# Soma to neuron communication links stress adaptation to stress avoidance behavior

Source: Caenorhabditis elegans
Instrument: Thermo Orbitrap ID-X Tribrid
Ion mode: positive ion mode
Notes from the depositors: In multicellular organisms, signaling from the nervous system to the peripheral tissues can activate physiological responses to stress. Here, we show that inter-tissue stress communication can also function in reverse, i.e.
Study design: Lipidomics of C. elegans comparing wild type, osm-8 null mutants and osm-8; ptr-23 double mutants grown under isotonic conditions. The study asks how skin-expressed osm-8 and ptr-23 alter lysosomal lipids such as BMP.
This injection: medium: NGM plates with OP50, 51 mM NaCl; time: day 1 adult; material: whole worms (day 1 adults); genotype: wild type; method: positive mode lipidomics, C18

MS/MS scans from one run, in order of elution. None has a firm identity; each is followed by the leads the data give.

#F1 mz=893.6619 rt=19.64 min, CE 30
(625.4846,100)
(95.0856,97) = C7H11+
(109.1012,60) = C8H13+
(589.5175,57) = C38H69O4+
(575.5042,56)
(577.5197,49)
(319.2256,48) = C20H31O3+
(591.4387,47)
(97.1014,43) = C7H13+
(578.5221,34)
(576.5134,33)
(121.1008,29) = C9H13+
(143.8657,28)
(248.7306,28)
(563.5047,27)
(390.2137,27)
(184.0727,24) = C9H12O4+•
Result: Tentative composition C57H90NaO6+. Another ion of the same compound would help confirm this. The spectrum may be mixed.

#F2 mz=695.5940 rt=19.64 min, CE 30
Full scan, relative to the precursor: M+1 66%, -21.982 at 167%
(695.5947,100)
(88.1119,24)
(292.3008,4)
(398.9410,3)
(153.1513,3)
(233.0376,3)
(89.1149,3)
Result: Tentative composition C44H80NaO4+. Another ion of the same compound would help confirm this.

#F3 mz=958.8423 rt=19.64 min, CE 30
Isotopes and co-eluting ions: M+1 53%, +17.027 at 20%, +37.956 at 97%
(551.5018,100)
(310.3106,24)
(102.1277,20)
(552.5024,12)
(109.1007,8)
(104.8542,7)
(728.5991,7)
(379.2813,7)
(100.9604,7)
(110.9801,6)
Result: Small ions: 109.1007 C8H13+, 102.1277 C6H16N+.

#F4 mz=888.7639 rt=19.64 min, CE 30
(575.5026,100) = C37H67O4+
(603.4975,62) = C38H67O5+
(95.0853,45) = C7H11+
(569.4564,37)
(285.2438,36) = C20H31N+•
(131.0853,35) = C10H11+
(201.1639,32) = C15H21+
(109.1009,31) = C8H13+
(121.1009,27) = C9H13+
(279.2314,25) = C18H31O2+
(119.0852,25) = C9H11+
(145.1012,23) = C11H13+
(159.1169,22) = C12H15+
(135.1167,21) = C10H15+
(133.1006,19) = C10H13+
(93.0697,18) = C7H9+
(107.0851,18) = C8H11+
(117.0696,17) = C9H9+
(123.1167,17) = C9H15+
(149.1322,16) = C11H17+
(105.0695,14) = C8H9+
(147.1169,12) = C11H15+
(173.1329,12) = C13H17+
(185.1327,12) = C14H17+
(129.0698,12) = C10H9+
(325.2741,11)
(589.4919,11)
(97.1012,11) = C7H13+
Result: Tentative composition C55H102NO7+. The spectrum may be mixed.

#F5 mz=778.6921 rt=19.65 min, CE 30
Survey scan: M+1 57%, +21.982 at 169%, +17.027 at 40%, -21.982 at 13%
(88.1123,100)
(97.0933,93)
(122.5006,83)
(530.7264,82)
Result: Tentative composition C48H92NO6+. Some main peaks are unassigned, so the spectrum may be mixed.

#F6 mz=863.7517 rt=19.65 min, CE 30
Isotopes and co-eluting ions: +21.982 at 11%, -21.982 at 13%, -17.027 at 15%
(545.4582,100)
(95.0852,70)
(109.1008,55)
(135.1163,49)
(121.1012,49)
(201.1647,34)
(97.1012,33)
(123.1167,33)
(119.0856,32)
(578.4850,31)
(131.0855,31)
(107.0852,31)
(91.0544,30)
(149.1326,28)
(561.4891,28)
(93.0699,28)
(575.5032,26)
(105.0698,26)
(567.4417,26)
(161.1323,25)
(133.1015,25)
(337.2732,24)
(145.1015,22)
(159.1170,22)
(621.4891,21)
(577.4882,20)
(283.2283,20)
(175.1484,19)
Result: Tentative composition C53H100NO7+. What was isolated is the M+1 isotope of that ion.

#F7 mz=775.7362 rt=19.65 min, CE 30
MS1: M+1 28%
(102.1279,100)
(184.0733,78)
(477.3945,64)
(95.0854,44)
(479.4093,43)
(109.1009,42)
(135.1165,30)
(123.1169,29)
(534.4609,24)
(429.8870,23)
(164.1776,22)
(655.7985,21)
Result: Small ions: 135.1165 C10H15+, 123.1169 C9H15+, 109.1009 C8H13+, 102.1279 C6H16N+, 95.0854 C7H11+.

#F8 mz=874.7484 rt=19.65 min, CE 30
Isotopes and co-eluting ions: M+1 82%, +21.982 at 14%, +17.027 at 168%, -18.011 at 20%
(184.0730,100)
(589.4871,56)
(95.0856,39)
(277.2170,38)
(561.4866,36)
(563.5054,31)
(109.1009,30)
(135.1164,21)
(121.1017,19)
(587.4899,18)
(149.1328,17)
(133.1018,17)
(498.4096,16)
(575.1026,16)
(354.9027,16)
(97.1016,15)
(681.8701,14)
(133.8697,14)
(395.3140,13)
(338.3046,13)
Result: Small ions: 135.1164 C10H15+, 109.1009 C8H13+, 95.0856 C7H11+.
